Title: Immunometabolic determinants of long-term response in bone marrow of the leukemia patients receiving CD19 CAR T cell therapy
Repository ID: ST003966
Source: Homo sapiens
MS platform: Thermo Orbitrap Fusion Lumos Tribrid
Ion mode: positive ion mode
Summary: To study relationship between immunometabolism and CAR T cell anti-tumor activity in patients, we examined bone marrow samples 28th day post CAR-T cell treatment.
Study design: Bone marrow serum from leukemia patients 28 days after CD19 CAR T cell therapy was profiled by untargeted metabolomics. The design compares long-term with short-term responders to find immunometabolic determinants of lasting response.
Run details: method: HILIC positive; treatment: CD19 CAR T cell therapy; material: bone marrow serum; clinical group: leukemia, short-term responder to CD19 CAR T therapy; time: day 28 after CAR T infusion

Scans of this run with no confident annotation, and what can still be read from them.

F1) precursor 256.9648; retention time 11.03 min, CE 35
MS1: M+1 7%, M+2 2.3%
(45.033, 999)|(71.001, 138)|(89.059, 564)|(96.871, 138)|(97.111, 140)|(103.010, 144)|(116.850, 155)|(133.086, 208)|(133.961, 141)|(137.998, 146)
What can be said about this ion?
By mass alone: 45.033 C2H5O+. No confident formula. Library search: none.

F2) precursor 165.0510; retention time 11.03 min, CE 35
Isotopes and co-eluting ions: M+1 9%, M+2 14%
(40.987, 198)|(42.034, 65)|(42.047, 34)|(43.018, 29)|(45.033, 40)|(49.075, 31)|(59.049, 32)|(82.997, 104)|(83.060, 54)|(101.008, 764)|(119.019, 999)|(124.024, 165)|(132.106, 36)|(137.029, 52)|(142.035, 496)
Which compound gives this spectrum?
Reads as magnesium adduct ion (MgC6H9N2O2+). Estimated probability 0.65.

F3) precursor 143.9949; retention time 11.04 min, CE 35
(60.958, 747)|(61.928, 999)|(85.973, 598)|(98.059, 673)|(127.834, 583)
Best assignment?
Reads as inorganic or metal-containing ion. Estimated probability 0.65.

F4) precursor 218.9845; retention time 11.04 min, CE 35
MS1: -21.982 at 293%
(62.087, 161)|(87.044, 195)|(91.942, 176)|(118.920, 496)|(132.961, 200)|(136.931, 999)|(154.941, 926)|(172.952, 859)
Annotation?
Reads as inorganic or metal-containing ion. Estimated probability 0.80.

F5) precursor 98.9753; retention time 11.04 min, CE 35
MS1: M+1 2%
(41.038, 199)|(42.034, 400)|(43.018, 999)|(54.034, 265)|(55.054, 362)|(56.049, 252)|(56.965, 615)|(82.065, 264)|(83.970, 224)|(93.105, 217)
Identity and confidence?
Losses from the precursor: C2H2O to 56.965. No confident formula. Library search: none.

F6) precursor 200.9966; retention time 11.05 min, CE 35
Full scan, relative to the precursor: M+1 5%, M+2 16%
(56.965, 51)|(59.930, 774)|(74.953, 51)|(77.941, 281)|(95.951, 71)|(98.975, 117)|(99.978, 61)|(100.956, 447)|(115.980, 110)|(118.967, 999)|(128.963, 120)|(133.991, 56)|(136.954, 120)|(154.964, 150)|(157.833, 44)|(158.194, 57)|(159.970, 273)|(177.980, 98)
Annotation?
Reads as inorganic or metal-containing ion. Estimated probability 0.80.

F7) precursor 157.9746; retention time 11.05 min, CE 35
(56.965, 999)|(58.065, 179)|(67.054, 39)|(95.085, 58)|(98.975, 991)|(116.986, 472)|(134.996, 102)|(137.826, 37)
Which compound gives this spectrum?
Reads as inorganic or metal-containing ion. Estimated probability 0.80. The spectrum may be mixed.

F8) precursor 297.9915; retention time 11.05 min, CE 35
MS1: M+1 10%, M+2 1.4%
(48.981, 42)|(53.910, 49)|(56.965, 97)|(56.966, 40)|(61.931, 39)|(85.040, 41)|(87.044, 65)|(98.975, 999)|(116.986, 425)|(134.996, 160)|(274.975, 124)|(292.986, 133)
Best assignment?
Reads as inorganic or metal-containing ion. Estimated probability 0.80.

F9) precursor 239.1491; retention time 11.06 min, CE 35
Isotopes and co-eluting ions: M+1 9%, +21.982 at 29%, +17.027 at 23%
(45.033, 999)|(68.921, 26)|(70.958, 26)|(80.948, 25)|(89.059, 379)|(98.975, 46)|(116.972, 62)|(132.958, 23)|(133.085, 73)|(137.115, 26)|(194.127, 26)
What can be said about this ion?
[M+H]+ of C10H22O6; probably pentaethylene glycol, OCCOCCOCCOCCOCCO or a near isomer. Estimated probability 0.79.
Annotated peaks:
  133.085 C6H13O3+
  89.059 C4H9O2+
  45.033 C2H5O+
Structure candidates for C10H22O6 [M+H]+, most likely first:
  pentaethylene glycol, OCCOCCOCCOCCOCCO: 48%
  something else: 52%

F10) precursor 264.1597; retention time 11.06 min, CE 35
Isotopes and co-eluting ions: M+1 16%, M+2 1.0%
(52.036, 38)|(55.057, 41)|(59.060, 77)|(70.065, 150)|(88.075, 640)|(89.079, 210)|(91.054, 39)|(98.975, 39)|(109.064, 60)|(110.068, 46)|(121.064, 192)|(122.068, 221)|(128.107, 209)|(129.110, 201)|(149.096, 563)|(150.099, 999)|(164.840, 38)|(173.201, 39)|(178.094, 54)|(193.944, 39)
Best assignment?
Likely formula C15H21NO3 ([M+H]+, ion C15H22NO3+). Estimated probability 0.96.
Annotated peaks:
  149.096 C10H13O+
  128.107 C7H14NO+
  121.064 C8H9O+
  109.064 C7H9O+
  88.075 C4H10NO+
  70.065 C4H8N+
Structure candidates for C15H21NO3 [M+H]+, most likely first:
  1-(4-methoxyphenyl)-2-methyl-2-morpholin-4-ylpropan-1-one, COc1ccc(C(=O)C(C)(C)N2CCOCC2)cc1: 27%
  1-(3-methoxyphenyl)-2-methyl-2-morpholin-4-ylpropan-1-one, COc1cccc(C(=O)C(C)(C)N2CCOCC2)c1: 5%
  2-(4-methoxyphenyl)-2-methyl-1-morpholin-4-ylpropan-1-one, COc1ccc(C(C)(C)C(=O)N2CCOCC2)cc1: 4%
  something else: 64%

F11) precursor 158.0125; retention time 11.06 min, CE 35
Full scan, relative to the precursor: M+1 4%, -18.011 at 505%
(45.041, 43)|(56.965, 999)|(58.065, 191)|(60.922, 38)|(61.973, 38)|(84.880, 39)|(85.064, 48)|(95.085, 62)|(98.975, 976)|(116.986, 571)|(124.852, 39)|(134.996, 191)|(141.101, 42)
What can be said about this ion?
Reads as inorganic or metal-containing ion. Estimated probability 0.80.

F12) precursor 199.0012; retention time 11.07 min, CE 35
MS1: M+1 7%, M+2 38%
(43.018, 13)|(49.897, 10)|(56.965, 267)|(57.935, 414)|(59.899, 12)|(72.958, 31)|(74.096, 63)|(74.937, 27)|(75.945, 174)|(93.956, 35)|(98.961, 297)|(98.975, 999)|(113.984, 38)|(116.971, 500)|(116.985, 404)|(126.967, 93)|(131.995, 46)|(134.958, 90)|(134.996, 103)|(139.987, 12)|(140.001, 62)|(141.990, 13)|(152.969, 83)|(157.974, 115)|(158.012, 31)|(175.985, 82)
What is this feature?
Reads as inorganic or metal-containing ion. Estimated probability 0.80.

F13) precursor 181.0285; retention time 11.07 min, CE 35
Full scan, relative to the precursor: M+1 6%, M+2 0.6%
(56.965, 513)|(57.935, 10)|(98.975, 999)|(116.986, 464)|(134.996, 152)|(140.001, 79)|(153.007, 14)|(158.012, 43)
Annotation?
Reads as inorganic or metal-containing ion. Estimated probability 0.80.

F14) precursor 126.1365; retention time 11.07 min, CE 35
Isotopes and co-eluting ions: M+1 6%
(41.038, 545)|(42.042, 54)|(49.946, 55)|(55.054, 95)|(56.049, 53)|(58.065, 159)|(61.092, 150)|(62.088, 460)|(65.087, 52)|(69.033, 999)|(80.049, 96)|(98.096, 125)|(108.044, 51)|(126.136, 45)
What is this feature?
No confident formula. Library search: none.

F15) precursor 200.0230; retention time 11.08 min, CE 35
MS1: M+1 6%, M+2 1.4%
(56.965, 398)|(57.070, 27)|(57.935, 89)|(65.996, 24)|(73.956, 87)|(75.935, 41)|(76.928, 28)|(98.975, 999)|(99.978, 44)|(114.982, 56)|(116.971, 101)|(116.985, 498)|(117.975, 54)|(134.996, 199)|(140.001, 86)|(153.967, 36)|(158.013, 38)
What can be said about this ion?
Reads as inorganic or metal-containing ion. Estimated probability 0.80.

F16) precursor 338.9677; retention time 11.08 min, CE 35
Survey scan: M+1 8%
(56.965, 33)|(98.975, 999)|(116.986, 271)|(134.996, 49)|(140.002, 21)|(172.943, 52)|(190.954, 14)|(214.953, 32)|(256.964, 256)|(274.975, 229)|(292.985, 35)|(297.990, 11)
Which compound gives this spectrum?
Reads as inorganic or metal-containing ion. Estimated probability 0.80.
